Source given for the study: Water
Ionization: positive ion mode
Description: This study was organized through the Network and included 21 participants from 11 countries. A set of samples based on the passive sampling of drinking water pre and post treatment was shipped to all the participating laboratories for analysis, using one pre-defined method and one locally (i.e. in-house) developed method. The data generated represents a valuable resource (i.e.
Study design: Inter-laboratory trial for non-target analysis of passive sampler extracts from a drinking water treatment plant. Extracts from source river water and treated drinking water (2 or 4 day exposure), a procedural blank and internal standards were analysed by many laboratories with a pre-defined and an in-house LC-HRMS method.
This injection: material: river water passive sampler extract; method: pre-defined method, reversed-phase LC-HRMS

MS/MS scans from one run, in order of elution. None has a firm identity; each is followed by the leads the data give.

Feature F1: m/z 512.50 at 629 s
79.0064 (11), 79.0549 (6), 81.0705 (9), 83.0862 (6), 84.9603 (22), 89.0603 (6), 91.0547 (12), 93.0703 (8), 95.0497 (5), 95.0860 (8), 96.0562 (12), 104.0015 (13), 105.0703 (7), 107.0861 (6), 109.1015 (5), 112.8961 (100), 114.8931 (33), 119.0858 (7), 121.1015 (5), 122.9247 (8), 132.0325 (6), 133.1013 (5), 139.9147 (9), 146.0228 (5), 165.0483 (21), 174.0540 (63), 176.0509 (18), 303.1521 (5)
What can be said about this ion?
Likely inorganic or metal-containing ion. A better scan would help confirm this. Estimated probability 0.78.

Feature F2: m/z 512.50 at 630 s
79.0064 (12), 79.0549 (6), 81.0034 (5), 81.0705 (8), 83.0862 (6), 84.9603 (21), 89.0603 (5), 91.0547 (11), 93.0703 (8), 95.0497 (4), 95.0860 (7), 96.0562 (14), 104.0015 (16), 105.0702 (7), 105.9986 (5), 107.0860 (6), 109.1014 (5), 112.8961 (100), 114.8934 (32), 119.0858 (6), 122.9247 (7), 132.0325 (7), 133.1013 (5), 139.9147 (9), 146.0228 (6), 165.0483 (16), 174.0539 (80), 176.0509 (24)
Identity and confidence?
Likely inorganic or metal-containing ion. A better scan would help confirm this. Estimated probability 0.78.

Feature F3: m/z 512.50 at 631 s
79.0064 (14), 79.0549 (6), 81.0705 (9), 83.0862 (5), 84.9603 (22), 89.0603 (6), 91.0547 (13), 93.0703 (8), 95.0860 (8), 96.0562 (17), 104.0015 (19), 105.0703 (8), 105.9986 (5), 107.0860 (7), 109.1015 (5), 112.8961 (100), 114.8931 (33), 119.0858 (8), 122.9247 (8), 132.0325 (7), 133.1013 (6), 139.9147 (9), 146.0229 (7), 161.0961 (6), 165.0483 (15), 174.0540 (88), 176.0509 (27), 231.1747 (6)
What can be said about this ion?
Likely inorganic or metal-containing ion. A better scan would help confirm this. Estimated probability 0.78.
